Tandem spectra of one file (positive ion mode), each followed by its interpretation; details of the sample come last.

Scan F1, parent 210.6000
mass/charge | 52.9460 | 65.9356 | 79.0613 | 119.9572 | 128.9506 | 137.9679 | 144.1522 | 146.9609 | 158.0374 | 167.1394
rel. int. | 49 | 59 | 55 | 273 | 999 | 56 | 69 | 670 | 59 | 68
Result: Reads as inorganic or metal-containing ion. (p = 0.65). Retention time: 7.0 min.

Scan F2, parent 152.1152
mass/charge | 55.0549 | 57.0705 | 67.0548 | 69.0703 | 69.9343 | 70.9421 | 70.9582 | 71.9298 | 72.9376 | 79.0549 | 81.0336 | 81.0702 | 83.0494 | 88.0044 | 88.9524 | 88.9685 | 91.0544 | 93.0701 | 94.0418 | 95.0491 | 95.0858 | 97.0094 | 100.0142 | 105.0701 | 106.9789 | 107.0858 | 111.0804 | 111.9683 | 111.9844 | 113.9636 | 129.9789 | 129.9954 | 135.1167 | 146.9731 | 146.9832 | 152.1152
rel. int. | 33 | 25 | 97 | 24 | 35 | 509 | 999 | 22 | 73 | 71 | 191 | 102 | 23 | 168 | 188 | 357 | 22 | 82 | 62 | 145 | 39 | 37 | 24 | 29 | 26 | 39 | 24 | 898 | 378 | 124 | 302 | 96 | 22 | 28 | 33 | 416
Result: Unknown. Retention time: 5.7 min.

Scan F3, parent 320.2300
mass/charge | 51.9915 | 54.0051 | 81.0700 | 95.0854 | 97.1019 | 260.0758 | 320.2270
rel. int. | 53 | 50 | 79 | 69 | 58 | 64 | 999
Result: Tentative composition C20H31O3+. What was isolated is the M+1 isotope of that ion. (p = 0.52). Retention time: 6.8 min.

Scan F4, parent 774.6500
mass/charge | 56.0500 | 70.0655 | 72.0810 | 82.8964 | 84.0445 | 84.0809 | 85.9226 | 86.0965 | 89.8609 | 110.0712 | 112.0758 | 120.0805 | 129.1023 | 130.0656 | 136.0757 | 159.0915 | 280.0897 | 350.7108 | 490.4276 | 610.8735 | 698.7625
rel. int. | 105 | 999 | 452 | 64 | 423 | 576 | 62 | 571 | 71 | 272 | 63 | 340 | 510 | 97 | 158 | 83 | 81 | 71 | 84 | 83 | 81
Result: By mass alone: 159.0915 C10H11N2+, 136.0757 C8H10NO+, 130.0656 C9H8N+, 129.1023 C6H13N2O+, 120.0805 C8H10N+, 112.0758 C6H10NO+, 110.0712 C5H8N3+, 86.0965 C5H12N+, 84.0809 C5H10N+, 84.0445 C4H6NO+, 72.0810 C4H10N+, 70.0655 C4H8N+, 56.0500 C3H6N+. Possible markers: 136.0757 (tyrosine immonium), 120.0805 (phenylalanine immonium), 110.0712 (histidine immonium). Retention time: 4.5 min.

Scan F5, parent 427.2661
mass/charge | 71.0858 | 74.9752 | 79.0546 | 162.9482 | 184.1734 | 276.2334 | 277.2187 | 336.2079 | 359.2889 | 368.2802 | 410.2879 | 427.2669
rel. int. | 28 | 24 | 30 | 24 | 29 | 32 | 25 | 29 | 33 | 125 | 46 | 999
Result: By mass alone: 79.0546 C6H7+, 71.0858 C5H11+. Retention time: 5.0 min.

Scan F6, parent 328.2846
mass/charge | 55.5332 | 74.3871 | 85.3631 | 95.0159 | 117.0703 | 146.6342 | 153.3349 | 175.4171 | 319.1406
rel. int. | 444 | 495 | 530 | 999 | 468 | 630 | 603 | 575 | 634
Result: Tentative composition C19H38NO3+. Some main peaks are unassigned, so the spectrum may be mixed. Retention time: 7.1 min.

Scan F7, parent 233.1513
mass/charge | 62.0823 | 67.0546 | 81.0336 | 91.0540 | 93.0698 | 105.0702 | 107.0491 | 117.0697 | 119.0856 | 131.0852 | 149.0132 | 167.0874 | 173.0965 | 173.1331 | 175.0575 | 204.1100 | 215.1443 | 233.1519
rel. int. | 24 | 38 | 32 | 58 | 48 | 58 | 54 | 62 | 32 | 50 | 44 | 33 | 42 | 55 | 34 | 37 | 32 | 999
assignment | - | C5H7+ | C5H5O+ | C7H7+ | C7H9+ | C8H9+ | C7H7O+ | C9H9+ | C9H11+ | C10H11+ | - | - | - | C13H17+ (H5NaO2 lost) | - | - | - | C13H22NaO2+ precursor
Result: C13H22NaO2+; most likely C13H22O2 as [M+Na]+. No structure assigned. Another ion of the same compound would help confirm this. (p = 0.74). Retention time: 5.2 min.

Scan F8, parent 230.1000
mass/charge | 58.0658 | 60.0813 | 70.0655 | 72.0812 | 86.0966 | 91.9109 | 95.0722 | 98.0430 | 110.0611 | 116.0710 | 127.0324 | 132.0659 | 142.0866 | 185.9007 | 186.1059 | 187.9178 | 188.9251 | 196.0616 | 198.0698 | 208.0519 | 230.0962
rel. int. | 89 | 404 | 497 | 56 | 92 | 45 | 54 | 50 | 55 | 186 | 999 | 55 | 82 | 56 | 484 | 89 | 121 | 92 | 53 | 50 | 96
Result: By mass alone: 132.0659 C5H10NO3+, 116.0710 C5H10NO2+, 86.0966 C5H12N+, 72.0812 C4H10N+, 70.0655 C4H8N+, 60.0813 C3H10N+. Possible markers: 70.0655 (proline immonium). Retention time: 0.4 min.

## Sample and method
Organism or sample type: Mus musculus
MS platform: Q Exactive
Sex: female
Extract: methanol-water (1:1)
Material: kidney
Method: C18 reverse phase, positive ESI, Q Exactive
Study: ABX 3D Mouse Plates 17-21
Accession: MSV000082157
